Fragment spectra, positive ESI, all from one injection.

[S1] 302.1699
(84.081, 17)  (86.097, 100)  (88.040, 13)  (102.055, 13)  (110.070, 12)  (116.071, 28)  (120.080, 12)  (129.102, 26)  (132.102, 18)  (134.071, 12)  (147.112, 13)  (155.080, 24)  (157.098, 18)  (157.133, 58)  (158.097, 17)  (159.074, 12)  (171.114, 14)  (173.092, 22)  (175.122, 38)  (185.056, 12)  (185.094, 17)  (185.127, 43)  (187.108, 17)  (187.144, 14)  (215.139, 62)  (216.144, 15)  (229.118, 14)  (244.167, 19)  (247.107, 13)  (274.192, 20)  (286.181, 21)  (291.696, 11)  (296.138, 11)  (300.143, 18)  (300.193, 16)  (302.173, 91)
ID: Fragments with one fitting formula: 129.102 C6H13N2O+, 116.071 C5H10NO2+, 86.097 C5H12N+. Commonly read as 86.097 (leucine or isoleucine immonium), though other structures fit. RT = 1.7 min

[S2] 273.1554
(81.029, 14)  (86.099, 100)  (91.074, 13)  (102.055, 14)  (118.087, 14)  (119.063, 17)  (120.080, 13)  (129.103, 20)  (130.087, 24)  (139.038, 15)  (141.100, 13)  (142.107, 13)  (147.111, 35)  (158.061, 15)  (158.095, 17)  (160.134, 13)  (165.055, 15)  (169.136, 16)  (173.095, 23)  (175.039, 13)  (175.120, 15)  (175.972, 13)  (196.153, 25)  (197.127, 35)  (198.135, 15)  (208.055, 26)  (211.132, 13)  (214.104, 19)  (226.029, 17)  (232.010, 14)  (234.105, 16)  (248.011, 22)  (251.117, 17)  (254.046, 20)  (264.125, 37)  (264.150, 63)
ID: Fragments with one fitting formula: 129.103 C6H13N2O+, 118.087 C5H12NO2+, 102.055 C4H8NO2+. RT = 1.5 min

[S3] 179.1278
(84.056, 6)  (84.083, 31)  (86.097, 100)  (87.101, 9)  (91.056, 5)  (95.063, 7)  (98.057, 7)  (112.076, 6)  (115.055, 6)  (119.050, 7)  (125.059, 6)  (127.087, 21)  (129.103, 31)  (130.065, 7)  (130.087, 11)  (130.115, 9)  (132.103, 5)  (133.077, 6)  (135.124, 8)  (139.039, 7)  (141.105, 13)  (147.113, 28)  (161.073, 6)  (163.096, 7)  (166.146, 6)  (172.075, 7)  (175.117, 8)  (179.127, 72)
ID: Fragments with one fitting formula: 133.077 C8H9N2+. RT = 1.6 min

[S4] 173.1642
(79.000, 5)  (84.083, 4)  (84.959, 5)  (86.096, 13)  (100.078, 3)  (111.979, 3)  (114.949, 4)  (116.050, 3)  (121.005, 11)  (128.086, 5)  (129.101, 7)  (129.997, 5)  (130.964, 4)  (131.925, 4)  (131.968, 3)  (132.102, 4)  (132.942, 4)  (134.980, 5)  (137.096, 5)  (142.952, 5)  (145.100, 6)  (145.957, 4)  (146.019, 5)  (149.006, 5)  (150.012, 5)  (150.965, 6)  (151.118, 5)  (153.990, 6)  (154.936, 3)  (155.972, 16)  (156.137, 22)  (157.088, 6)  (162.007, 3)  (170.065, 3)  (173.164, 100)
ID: Neutral losses: NH3 to 156.137. Tentative composition C9H21N2O+. This scan alone may not settle the call. RT = 1.5 min

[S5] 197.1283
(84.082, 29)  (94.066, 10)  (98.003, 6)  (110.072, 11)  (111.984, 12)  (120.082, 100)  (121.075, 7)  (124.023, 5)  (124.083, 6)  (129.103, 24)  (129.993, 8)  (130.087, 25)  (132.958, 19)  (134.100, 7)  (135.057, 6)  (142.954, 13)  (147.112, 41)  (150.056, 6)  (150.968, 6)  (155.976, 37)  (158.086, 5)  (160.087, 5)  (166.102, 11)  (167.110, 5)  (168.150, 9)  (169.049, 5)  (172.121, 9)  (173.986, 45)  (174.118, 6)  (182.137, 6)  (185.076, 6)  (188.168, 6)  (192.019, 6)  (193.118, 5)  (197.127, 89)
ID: Fragments with one fitting formula: 129.103 C6H13N2O+, 94.066 C6H8N+. RT = 1.7 min

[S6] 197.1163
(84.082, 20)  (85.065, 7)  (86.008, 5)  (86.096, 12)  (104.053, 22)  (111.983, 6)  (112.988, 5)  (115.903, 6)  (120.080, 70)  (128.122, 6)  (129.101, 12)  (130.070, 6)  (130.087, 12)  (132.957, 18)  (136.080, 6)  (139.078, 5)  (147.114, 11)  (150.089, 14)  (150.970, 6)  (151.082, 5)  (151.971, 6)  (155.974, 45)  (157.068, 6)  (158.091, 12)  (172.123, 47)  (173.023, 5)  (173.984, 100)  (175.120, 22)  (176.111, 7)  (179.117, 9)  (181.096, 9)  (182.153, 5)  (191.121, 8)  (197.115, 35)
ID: Fragments with one fitting formula: 86.096 C5H12N+, 85.065 C5H9O+. RT = 1.6 min

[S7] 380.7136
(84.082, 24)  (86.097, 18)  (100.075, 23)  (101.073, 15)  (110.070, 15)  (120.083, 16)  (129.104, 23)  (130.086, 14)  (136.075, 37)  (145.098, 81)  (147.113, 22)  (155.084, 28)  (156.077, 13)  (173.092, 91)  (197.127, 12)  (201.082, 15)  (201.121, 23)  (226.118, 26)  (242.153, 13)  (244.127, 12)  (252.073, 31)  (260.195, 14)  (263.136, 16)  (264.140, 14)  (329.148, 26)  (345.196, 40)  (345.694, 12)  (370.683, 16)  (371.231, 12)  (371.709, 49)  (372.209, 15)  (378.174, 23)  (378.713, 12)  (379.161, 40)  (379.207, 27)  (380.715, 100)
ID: Fragments with one fitting formula: 173.092 C7H13N2O3+, 147.113 C6H15N2O2+, 145.098 C6H13N2O2+. RT = 1.8 min

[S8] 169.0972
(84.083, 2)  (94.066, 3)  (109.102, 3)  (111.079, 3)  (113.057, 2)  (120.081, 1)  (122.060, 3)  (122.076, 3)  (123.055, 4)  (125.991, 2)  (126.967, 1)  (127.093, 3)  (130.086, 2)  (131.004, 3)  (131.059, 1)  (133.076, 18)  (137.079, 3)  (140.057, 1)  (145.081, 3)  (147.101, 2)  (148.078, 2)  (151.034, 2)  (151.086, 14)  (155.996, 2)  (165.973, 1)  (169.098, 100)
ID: Neutral losses: H2O to 151.086, 2 H2O to 133.076, C2H6O to 123.055, C2H5NO2 to 94.066. Assigned ions: 151.086 C8H11N2O+, 133.076 C8H9N2+, 130.086 C6H12NO2+, 123.055 C6H7N2O+, 122.060 C7H8NO+. Likely formula C8H12N2O2 ([M+H]+, ion C8H13N2O2+). RT = 1.7 min

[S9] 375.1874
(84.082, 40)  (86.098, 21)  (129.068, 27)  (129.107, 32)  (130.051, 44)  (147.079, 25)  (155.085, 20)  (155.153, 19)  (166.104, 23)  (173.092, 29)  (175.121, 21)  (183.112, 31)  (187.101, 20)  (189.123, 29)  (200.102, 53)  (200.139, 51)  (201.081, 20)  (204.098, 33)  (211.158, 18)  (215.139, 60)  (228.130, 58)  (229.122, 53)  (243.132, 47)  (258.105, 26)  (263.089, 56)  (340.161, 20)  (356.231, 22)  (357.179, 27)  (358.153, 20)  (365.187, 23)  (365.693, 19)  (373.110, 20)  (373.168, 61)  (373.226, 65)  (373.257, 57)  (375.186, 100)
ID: Tentative composition C15H27N4O7+. This scan alone may not settle the call. RT = 1.6 min

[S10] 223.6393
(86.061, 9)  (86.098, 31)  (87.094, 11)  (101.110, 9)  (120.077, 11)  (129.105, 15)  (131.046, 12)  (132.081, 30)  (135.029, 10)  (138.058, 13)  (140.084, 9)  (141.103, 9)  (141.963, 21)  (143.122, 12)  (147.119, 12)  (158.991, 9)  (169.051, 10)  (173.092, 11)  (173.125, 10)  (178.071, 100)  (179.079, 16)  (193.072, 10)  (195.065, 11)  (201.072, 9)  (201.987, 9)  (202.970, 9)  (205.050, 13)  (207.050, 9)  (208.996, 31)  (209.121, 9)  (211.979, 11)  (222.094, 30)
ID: Unassigned. RT = 1.5 min

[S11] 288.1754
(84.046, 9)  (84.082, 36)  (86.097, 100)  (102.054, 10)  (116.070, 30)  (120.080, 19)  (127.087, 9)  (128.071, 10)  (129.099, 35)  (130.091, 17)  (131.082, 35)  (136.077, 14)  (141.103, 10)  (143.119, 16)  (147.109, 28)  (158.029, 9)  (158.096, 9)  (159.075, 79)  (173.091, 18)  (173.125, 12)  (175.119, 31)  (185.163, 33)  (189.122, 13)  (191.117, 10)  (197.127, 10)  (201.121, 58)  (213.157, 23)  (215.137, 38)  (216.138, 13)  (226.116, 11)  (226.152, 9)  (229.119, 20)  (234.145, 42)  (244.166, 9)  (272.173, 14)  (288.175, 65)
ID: Fragments with one fitting formula: 128.071 C6H10NO2+, 116.070 C5H10NO2+, 86.097 C5H12N+. Commonly read as 86.097 (leucine or isoleucine immonium), though other structures fit. RT = 1.8 min

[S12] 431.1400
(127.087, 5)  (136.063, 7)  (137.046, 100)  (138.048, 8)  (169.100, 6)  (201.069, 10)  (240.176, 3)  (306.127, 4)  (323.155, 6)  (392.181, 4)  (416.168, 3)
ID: Likely formula C16H22N4O10 ([M+H]+, ion C16H23N4O10+). This scan alone may not settle the call. RT = 1.5 min

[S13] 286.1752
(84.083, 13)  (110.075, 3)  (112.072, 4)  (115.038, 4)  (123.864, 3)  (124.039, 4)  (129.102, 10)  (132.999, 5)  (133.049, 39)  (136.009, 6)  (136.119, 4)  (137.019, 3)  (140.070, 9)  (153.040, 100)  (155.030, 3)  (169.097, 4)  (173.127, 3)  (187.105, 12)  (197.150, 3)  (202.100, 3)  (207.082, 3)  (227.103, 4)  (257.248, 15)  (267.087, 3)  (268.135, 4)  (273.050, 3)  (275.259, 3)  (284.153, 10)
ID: Tentative composition C13H24N3O4+. This scan alone may not settle the call. Some main peaks are unassigned, so the spectrum may be mixed. RT = 1.5 min

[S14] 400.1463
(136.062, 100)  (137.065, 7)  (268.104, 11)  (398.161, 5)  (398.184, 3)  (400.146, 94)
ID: Neutral losses: C5H8O4 to 268.104. Assigned ions: 268.104 C10H14N5O4+, 136.062 C5H6N5+. [M+H]+ of C15H21N5O8; a weak lead is Nc1ncnc2c1ncn2C1OC(COC2OC(CO)C(O)C2O)C(O)C1O or something close to it. Class: Purine nucleosides. RT = 1.6 min.
Structure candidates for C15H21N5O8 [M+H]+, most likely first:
  Nc1ncnc2c1ncn2C1OC(COC2OC(CO)C(O)C2O)C(O)C1O 0.34
  Nc1ncnc2c1ncn2C1OC(CO)C(OC2OC(CO)C(O)C2O)C1O 0.18
  Nc1ncnc2c1ncn2C1OC(CO)C(O)C1OC1OC(CO)C(O)C1O 0.11
  Nc1ncnc2c1ncn2C1OC(COC2OCC(O)C(O)C2O)C(O)C1O 0.04
  OCC1OC(Nc2ncnc3c2ncn3C2OC(CO)C(O)C2O)C(O)C1O 0.04
  none of these 0.29

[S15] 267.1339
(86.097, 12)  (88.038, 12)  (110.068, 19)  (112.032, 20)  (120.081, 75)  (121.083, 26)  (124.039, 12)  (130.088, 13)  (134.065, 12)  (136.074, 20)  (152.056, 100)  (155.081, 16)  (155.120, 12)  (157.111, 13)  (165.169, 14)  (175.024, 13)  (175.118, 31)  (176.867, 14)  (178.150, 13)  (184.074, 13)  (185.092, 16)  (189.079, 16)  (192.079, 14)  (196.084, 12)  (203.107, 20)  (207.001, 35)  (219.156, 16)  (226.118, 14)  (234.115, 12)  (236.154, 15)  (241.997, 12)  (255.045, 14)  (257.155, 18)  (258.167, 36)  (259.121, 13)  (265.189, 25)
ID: Fragments with one fitting formula: 124.039 C6H6NO2+, 120.081 C8H10N+. Commonly read as 120.081 (phenylalanine immonium), though other structures fit. RT = 1.4 min

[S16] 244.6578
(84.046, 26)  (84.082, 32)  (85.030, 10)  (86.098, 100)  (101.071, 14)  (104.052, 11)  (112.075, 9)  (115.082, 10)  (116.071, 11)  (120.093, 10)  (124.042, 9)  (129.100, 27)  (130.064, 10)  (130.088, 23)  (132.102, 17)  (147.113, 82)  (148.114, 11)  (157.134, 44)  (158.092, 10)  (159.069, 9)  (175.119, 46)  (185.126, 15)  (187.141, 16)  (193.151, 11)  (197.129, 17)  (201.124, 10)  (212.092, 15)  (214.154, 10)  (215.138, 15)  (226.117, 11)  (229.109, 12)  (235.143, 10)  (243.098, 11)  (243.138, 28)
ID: Unknown. RT = 1.8 min

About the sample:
Organism or sample type: Mus musculus
Acquired on: maXis
Preparation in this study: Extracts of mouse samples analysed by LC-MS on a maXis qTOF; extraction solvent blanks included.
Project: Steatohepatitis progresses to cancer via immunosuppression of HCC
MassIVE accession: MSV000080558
